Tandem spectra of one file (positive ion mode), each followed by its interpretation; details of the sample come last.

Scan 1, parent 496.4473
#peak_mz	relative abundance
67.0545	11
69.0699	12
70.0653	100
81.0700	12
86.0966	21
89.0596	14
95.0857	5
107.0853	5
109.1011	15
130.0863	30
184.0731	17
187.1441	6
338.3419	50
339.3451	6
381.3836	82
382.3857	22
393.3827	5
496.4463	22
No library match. Candidate ion formulas, none certain: C29H58N3O3+ (score 0.39, explains 86%). Fragments with one fitting formula: 130.0863 C6H12NO2+, 109.1011 C8H13+, 107.0853 C8H11+, 95.0857 C7H11+, 89.0596 C4H9O2+, 86.0966 C5H12N+, 81.0700 C6H9+, 70.0653 C4H8N+, 69.0699 C5H9+, 67.0545 C5H7+. Retention time: 6.8 min.

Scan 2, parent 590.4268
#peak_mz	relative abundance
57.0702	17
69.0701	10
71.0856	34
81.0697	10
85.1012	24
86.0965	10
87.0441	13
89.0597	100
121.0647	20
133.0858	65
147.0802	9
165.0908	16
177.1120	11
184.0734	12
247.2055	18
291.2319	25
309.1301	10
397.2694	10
[M+NH4]+ of C31H56O9; a weak lead is CCCCCCCCCc1ccc(OCCOCCOCCOCCOCCOCCOCCOCCO)cc1 or something close to it. Likely class: Phenol ethers. Retention time: 6.9 min.
Assigned peaks: 57.0702: C4H9+; 69.0701: C5H9+; 71.0856: C5H11+; 81.0697: C6H9+; 85.1012: C6H13+; 87.0441: C4H7O2+; 121.0647: C8H9O+; 147.0802: C10H11O+; 165.0908: C10H13O2+; 184.0734: C9H12O4+•; 247.2055: C17H27O+; 291.2319: C19H31O2+
Possible structures for C31H56O9 [M+NH4]+ (probability): 0.42 CCCCCCCCCc1ccc(OCCOCCOCCOCCOCCOCCOCCOCCO)cc1; 0.07 CCCCCCC(C)(C)c1ccc(OCCOCCOCCOCCOCCOCCOCCOCCO)cc1; 0.03 CCC(C)CCC(CC)c1ccc(OCCOCCOCCOCCOCCOCCOCCOCCO)cc1; 0.48 not listed

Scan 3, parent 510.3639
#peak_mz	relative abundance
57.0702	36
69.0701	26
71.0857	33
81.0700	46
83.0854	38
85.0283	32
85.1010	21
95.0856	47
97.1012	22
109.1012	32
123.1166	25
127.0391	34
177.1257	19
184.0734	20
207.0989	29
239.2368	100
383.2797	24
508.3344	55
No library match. No confident formula. Fragments with one fitting formula: 127.0391 C6H7O3+, 123.1166 C9H15+, 109.1012 C8H13+, 97.1012 C7H13+, 95.0856 C7H11+, 85.1010 C6H13+, 85.0283 C4H5O2+, 83.0854 C6H11+, 81.0700 C6H9+, 71.0857 C5H11+, 69.0701 C5H9+, 57.0702 C4H9+. Retention time: 6.9 min.

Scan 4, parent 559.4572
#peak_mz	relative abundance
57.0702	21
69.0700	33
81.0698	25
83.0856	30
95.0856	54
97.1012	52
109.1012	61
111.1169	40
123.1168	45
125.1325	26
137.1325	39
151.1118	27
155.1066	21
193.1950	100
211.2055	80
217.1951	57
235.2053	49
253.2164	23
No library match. Candidate ion formulas, none certain: C32H63O7+ (score 0.85, explains 100%). The first would be C32H62O7 as [M+H]+. If C32H63O7+: assigned ions: 253.2164 C16H29O2+, 235.2053 C16H27O+, 217.1951 C16H25+, 211.2055 C14H27O+, 193.1950 C14H25+, 155.1066 C9H15O2+, 151.1118 C10H15O+, 137.1325 C10H17+, 125.1325 C9H17+, 123.1168 C9H15+, 111.1169 C8H15+, 109.1012 C8H13+, 97.1012 C7H13+, 95.0856 C7H11+, 83.0856 C6H11+, 81.0698 C6H9+, 69.0700 C5H9+, 57.0702 C4H9+. Retention time: 6.9 min.

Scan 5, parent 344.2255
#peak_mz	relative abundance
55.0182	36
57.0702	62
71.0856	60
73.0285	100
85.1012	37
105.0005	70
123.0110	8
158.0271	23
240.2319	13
C18H34NO3S+; most likely C18H33NO3S as [M+H]+. No structure assigned. Retention time: 7.0 min.
Assigned peaks: 55.0182: C3H3O+; 57.0702: C4H9+; 71.0856: C5H11+; 73.0285: C3H5O2+; 85.1012: C6H13+; 105.0005: C3H5O2S+; 123.0110: C3H7O3S+; 158.0271: C6H8NO2S+; 240.2319: C15H30NO+
Possible structures for C18H33NO3S [M+H]+ (probability): 0.15 CCCCCCCCCCCCOC(=O)CCS(=O)CCC#N (in silico); 0.85 not listed

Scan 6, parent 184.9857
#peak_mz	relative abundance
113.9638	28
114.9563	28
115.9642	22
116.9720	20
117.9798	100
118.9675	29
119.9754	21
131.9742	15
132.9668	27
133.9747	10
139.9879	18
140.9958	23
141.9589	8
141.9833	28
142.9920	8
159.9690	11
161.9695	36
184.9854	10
Reads as inorganic or metal-containing ion. Retention time: 7.0 min.

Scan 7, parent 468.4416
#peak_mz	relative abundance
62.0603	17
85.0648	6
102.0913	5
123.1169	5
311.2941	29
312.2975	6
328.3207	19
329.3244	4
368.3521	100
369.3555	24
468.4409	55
[M+H]+ of C29H57NO3; probably CCCCCCCCCCCCCCCCCC(=O)OCCN1C(C)(C)CC(O)CC1(C)C or a near isomer. Retention time: 7.0 min.
Assigned peaks: 62.0603: C2H8NO+; 85.0648: C5H9O+; 102.0913: C5H12NO+; 123.1169: C9H15+; 311.2941: C20H39O2+; 328.3207: C20H42NO2+; 368.3521: C23H46NO2+; 468.4409: C29H58NO3+ (precursor)
Possible structures for C29H57NO3 [M+H]+ (probability): 0.70 CCCCCCCCCCCCCCCCCC(=O)OCCN1C(C)(C)CC(O)CC1(C)C; 0.30 not listed

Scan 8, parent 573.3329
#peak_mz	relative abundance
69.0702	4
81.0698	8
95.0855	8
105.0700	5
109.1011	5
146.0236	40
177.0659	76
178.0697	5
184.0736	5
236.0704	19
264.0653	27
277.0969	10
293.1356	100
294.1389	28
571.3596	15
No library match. No confident formula. Fragments with one fitting formula: 109.1011 C8H13+, 105.0700 C8H9+, 95.0855 C7H11+, 81.0698 C6H9+. Retention time: 7.1 min.

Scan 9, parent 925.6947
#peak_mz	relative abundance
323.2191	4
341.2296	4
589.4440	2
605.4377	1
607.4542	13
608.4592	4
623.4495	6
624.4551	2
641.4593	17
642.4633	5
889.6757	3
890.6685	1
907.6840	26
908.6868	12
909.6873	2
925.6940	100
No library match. No confident formula. Neutral losses: H2O to 907.6840, 2 H2O to 889.6757. Retention time: 7.1 min.

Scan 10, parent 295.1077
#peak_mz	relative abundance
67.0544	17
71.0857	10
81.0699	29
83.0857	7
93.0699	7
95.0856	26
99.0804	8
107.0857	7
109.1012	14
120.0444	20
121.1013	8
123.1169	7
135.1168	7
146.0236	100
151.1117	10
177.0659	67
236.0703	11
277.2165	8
[M+H]+ of C17H14N2O3; probably cyclopenin, CN1C(=O)c2ccccc2N=C(O)C12OC2c1ccccc1 or a near isomer. Likely class: Benzodiazepines. Retention time: 7.1 min.
Assigned peaks: 67.0544: C5H7+; 81.0699: C6H9+; 93.0699: C7H9+; 120.0444: C7H6NO+; 177.0659: C9H9N2O2+; 236.0703: C15H10NO2+ (C2H5NO lost)
Possible structures for C17H14N2O3 [M+H]+ (probability): 0.30 cyclopenin, CN1C(=O)c2ccccc2N=C(O)C12OC2c1ccccc1; 0.70 not listed

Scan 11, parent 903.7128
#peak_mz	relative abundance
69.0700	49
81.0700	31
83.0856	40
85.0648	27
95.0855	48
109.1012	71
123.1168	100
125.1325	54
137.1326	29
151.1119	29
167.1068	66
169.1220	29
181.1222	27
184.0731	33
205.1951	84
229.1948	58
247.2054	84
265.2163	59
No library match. No confident formula. Fragments with one fitting formula: 169.1220 C10H17O2+, 167.1068 C10H15O2+, 151.1119 C10H15O+, 137.1326 C10H17+, 125.1325 C9H17+, 123.1168 C9H15+, 109.1012 C8H13+, 95.0855 C7H11+, 85.0648 C5H9O+, 83.0856 C6H11+, 81.0700 C6H9+, 69.0700 C5H9+. Retention time: 7.1 min.

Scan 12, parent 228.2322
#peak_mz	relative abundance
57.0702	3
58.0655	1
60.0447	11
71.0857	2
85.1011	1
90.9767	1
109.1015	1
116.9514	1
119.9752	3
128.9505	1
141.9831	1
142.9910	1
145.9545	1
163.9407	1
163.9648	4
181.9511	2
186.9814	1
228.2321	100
C14H30NO+; most likely C14H29NO as [M+H]+. No structure assigned. Retention time: 7.1 min.
Assigned peaks: 57.0702: C4H9+; 58.0655: C3H8N+; 60.0447: C2H6NO+; 71.0857: C5H11+; 85.1011: C6H13+; 109.1015: C8H13+; 228.2321: C14H30NO+ (precursor)
Possible structures for C14H29NO [M+H]+ (probability): 0.26 N-dodecylacetamide, CCCCCCCCCCCCNC(C)=O; 0.74 not listed

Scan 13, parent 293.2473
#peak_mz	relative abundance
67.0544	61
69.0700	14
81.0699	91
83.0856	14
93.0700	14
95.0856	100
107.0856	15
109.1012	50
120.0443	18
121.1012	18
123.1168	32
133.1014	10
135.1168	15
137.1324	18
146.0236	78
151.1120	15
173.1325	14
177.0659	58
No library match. No confident formula. Fragments with one fitting formula: 151.1120 C10H15O+, 137.1324 C10H17+, 135.1168 C10H15+, 133.1014 C10H13+, 123.1168 C9H15+, 121.1012 C9H13+, 109.1012 C8H13+, 107.0856 C8H11+, 95.0856 C7H11+, 93.0700 C7H9+, 83.0856 C6H11+, 81.0699 C6H9+, 69.0700 C5H9+, 67.0544 C5H7+. Retention time: 7.1 min.

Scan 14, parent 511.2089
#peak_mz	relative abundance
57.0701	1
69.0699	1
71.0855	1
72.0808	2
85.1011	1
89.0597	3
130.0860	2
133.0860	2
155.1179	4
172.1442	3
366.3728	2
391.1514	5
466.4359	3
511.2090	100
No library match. No confident formula. Fragments with one fitting formula: 172.1442 C8H18N3O+, 155.1179 C8H15N2O+, 133.0860 C6H13O3+, 130.0860 C6H12NO2+, 89.0597 C4H9O2+, 85.1011 C6H13+, 72.0808 C4H10N+, 71.0855 C5H11+, 69.0699 C5H9+, 57.0701 C4H9+. Retention time: 7.1 min.

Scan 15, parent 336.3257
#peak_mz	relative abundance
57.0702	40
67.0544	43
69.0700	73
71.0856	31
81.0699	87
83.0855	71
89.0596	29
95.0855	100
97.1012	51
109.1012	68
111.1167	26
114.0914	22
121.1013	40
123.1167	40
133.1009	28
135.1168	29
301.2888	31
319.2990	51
Tentatively the lipid FA 22:2 amide (C22H41NO, [M+H]+). Retention time: 7.2 min.
Assigned peaks: 57.0702: C4H9+; 67.0544: C5H7+; 69.0700: C5H9+; 71.0856: C5H11+; 81.0699: C6H9+; 83.0855: C6H11+; 95.0855: C7H11+; 97.1012: C7H13+; 109.1012: C8H13+; 111.1167: C8H15+; 114.0914: C6H12NO+; 121.1013: C9H13+; 123.1167: C9H15+; 133.1009: C10H13+; 135.1168: C10H15+; 301.2888: C22H37+ (H2O + NH3 lost); 319.2990: C22H39O+ (NH3 lost)

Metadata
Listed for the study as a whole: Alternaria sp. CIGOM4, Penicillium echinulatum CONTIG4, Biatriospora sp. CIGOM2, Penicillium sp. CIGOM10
Acquired on: Q Exactive Plus
Material: rice culture organic extract
Data set: CIGOM SELECTED 15 g 20210726 MASSIVE
Tags: marine fungi, deep-sea sediments, metabolomics
Repository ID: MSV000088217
